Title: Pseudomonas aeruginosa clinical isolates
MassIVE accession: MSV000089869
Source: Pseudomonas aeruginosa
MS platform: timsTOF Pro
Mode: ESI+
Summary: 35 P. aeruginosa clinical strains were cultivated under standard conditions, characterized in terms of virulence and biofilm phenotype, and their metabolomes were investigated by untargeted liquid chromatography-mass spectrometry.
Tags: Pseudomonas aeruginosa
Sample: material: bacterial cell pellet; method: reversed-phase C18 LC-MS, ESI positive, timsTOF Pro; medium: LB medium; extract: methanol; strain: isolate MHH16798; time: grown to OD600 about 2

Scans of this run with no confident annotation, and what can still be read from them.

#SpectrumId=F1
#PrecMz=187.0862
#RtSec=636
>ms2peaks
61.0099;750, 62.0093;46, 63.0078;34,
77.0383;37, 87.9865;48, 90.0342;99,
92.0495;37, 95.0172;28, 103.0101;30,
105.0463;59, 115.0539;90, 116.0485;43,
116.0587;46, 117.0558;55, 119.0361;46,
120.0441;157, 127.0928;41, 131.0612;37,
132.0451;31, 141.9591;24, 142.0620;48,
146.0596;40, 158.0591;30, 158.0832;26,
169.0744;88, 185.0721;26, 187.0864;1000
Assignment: C11H11N2O+; most likely C11H10N2O as [M+H]+. No structure assigned.

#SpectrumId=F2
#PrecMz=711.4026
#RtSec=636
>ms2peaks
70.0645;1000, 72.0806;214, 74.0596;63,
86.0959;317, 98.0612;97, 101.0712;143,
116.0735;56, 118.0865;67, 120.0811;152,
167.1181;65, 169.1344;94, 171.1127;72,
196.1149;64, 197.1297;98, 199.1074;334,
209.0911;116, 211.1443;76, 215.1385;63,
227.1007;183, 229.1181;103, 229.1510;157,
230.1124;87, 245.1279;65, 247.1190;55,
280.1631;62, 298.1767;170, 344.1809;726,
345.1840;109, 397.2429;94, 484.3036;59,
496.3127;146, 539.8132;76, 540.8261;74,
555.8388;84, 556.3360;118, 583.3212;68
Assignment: Fragments with one fitting formula: 171.1127 C8H15N2O2+, 167.1181 C9H15N2O+, 120.0811 C8H10N+, 118.0865 C5H12NO2+, 101.0712 C4H9N2O+, 86.0959 C5H12N+, 74.0596 C3H8NO+, 72.0806 C4H10N+, 70.0645 C4H8N+. Commonly read as 120.0811 (phenylalanine immonium), 86.0959 (leucine or isoleucine immonium), 70.0645 (proline immonium), though other structures fit. No confident formula. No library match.

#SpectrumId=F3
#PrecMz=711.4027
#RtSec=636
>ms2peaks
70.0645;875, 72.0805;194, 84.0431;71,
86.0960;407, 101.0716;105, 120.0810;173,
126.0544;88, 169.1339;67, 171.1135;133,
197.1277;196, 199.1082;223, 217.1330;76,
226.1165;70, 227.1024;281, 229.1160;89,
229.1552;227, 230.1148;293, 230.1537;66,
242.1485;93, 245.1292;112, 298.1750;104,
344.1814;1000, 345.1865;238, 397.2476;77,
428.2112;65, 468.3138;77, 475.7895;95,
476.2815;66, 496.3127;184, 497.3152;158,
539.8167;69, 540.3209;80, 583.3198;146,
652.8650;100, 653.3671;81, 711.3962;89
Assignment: Fragments with one fitting formula: 169.1339 C9H17N2O+, 120.0810 C8H10N+, 86.0960 C5H12N+, 72.0805 C4H10N+. Commonly read as 120.0810 (phenylalanine immonium), 86.0960 (leucine or isoleucine immonium), though other structures fit. No confident formula. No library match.

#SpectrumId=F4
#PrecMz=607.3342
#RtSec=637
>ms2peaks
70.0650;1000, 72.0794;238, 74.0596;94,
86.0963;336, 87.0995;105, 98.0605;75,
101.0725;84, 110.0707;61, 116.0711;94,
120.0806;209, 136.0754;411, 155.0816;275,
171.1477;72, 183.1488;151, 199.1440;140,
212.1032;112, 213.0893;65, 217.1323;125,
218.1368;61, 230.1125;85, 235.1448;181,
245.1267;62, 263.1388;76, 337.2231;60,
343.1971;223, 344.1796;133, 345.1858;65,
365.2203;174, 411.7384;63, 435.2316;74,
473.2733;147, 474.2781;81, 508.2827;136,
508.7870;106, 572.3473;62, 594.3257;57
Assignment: Fragments with one fitting formula: 155.0816 C7H11N2O2+, 136.0754 C8H10NO+, 120.0806 C8H10N+, 116.0711 C5H10NO2+, 110.0707 C5H8N3+, 98.0605 C5H8NO+, 86.0963 C5H12N+, 74.0596 C3H8NO+, 70.0650 C4H8N+. Commonly read as 136.0754 (tyrosine immonium), 120.0806 (phenylalanine immonium), 86.0963 (leucine or isoleucine immonium), though other structures fit. No confident formula. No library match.

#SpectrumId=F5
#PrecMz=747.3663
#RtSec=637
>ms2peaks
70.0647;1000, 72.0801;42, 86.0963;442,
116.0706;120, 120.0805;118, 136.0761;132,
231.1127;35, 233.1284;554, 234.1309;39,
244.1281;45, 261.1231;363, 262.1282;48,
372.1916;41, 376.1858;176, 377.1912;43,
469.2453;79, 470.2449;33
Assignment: Fragments with one fitting formula: 136.0761 C8H10NO+, 120.0805 C8H10N+, 116.0706 C5H10NO2+, 86.0963 C5H12N+, 70.0647 C4H8N+. Commonly read as 86.0963 (leucine or isoleucine immonium), 70.0647 (proline immonium), though other structures fit. No confident formula. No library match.

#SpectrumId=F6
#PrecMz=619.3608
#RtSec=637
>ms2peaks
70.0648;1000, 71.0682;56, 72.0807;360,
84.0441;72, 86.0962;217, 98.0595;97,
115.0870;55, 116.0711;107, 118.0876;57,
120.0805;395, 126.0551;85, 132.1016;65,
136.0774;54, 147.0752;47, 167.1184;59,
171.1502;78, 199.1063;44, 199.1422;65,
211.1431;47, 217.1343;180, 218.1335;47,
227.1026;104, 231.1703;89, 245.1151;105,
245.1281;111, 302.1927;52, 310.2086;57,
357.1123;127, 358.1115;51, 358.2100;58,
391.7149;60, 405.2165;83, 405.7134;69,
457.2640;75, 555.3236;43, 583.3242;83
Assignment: Fragments with one fitting formula: 167.1184 C9H15N2O+, 132.1016 C6H14NO2+, 126.0551 C6H8NO2+, 120.0805 C8H10N+, 116.0711 C5H10NO2+, 115.0870 C5H11N2O+, 86.0962 C5H12N+, 84.0441 C4H6NO+, 72.0807 C4H10N+, 70.0648 C4H8N+. Commonly read as 120.0805 (phenylalanine immonium), 86.0962 (leucine or isoleucine immonium), 70.0648 (proline immonium), though other structures fit. No confident formula. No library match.

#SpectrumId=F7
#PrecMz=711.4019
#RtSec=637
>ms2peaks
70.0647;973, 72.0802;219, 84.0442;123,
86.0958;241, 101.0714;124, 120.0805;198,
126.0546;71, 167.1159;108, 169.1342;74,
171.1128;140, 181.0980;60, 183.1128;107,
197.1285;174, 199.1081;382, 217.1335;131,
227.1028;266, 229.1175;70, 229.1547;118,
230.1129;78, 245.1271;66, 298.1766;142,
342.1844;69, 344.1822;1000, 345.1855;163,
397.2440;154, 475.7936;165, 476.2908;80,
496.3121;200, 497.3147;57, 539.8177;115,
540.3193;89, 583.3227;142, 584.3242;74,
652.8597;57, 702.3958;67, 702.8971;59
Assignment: Fragments with one fitting formula: 171.1128 C8H15N2O2+, 120.0805 C8H10N+, 101.0714 C4H9N2O+, 84.0442 C4H6NO+, 72.0802 C4H10N+, 70.0647 C4H8N+. Commonly read as 120.0805 (phenylalanine immonium), 70.0647 (proline immonium), though other structures fit. No confident formula. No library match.

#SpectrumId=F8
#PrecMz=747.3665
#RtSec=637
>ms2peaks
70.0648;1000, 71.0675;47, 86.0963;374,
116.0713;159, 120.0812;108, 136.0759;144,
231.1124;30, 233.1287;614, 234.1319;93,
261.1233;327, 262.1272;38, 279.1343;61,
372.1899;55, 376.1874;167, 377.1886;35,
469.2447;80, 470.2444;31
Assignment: Fragments with one fitting formula: 136.0759 C8H10NO+, 120.0812 C8H10N+, 86.0963 C5H12N+, 70.0648 C4H8N+. Commonly read as 86.0963 (leucine or isoleucine immonium), 70.0648 (proline immonium), though other structures fit. No confident formula. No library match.

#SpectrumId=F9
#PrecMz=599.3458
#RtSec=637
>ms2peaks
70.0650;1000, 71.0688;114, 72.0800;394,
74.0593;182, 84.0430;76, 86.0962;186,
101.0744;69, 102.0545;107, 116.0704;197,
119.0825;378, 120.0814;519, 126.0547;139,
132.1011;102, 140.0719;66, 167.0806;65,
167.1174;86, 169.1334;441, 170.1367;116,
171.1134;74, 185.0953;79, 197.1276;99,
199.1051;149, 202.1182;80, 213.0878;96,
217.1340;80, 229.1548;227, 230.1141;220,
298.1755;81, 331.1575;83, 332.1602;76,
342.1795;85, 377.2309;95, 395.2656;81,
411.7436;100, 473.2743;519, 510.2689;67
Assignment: Fragments with one fitting formula: 171.1134 C8H15N2O2+, 169.1334 C9H17N2O+, 126.0547 C6H8NO2+, 120.0814 C8H10N+, 116.0704 C5H10NO2+, 102.0545 C4H8NO2+, 86.0962 C5H12N+, 70.0650 C4H8N+. Commonly read as 120.0814 (phenylalanine immonium), 86.0962 (leucine or isoleucine immonium), 70.0650 (proline immonium), though other structures fit. No confident formula. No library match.

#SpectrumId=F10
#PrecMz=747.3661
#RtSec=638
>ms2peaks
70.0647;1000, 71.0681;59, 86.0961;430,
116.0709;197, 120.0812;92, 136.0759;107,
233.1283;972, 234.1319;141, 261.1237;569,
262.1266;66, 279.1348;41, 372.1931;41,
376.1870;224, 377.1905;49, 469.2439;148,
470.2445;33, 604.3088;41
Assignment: Fragments with one fitting formula: 136.0759 C8H10NO+, 120.0812 C8H10N+, 116.0709 C5H10NO2+, 86.0961 C5H12N+, 70.0647 C4H8N+. Commonly read as 86.0961 (leucine or isoleucine immonium), 70.0647 (proline immonium), though other structures fit. No confident formula. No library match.

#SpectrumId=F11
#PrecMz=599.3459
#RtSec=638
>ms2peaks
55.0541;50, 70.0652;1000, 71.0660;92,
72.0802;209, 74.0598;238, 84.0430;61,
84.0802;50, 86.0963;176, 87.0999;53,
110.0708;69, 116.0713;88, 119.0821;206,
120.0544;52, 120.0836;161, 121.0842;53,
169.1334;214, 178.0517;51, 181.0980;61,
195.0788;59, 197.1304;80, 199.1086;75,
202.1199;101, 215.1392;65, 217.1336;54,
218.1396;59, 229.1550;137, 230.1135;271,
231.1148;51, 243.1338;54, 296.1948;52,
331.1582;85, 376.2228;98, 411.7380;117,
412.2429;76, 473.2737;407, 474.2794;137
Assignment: Fragments with one fitting formula: 169.1334 C9H17N2O+, 119.0821 C4H11N2O2+, 110.0708 C5H8N3+, 86.0963 C5H12N+, 84.0802 C5H10N+, 74.0598 C3H8NO+, 72.0802 C4H10N+, 70.0652 C4H8N+, 55.0541 C4H7+. Commonly read as 86.0963 (leucine or isoleucine immonium), 70.0652 (proline immonium), though other structures fit. No confident formula. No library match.

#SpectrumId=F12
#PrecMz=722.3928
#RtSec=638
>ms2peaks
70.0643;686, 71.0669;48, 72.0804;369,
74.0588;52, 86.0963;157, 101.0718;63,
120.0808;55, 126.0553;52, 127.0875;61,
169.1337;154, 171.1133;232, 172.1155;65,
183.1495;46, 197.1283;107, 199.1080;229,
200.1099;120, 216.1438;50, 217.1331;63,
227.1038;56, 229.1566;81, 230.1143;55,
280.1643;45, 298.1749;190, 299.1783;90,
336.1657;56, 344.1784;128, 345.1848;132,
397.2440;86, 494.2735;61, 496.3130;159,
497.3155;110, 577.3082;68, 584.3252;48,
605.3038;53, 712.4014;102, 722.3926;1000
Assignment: Fragments with one fitting formula: 171.1133 C8H15N2O2+, 169.1337 C9H17N2O+, 126.0553 C6H8NO2+, 120.0808 C8H10N+, 86.0963 C5H12N+, 72.0804 C4H10N+. Commonly read as 86.0963 (leucine or isoleucine immonium), though other structures fit. No confident formula. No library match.

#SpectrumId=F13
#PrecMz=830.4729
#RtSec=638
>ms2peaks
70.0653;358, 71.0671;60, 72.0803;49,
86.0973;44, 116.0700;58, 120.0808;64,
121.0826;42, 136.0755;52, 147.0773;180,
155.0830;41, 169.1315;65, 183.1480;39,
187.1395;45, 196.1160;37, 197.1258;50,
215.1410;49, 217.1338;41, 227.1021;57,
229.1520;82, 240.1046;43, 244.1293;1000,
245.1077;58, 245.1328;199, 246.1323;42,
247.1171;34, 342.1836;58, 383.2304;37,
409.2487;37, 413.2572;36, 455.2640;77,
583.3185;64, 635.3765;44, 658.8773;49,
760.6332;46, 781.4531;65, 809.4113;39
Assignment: Fragments with one fitting formula: 136.0755 C8H10NO+, 120.0808 C8H10N+, 70.0653 C4H8N+. Commonly read as 70.0653 (proline immonium), though other structures fit. No confident formula. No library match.

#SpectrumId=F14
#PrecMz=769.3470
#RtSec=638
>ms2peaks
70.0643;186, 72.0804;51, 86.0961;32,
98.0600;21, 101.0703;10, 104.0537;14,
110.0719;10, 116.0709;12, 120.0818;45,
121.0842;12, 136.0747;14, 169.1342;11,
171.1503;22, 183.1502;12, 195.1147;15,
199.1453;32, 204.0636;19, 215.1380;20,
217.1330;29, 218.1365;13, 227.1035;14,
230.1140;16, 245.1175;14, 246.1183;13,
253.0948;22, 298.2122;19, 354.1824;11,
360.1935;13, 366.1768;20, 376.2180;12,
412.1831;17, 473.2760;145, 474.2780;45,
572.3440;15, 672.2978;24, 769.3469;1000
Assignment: Fragments with one fitting formula: 116.0709 C5H10NO2+, 98.0600 C5H8NO+, 86.0961 C5H12N+, 72.0804 C4H10N+. Commonly read as 86.0961 (leucine or isoleucine immonium), though other structures fit. No confident formula. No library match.

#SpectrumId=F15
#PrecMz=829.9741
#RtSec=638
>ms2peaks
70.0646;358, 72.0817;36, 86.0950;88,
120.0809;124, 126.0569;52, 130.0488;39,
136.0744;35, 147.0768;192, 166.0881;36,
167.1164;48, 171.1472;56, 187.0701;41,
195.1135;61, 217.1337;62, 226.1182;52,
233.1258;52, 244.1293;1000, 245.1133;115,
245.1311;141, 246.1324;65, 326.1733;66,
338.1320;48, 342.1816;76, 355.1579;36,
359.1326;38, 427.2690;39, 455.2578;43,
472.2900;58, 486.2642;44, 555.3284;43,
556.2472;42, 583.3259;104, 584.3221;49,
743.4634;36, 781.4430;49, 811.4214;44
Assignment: Fragments with one fitting formula: 147.0768 C5H11N2O3+, 120.0809 C8H10N+, 70.0646 C4H8N+. Commonly read as 70.0646 (proline immonium), though other structures fit. No confident formula. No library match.
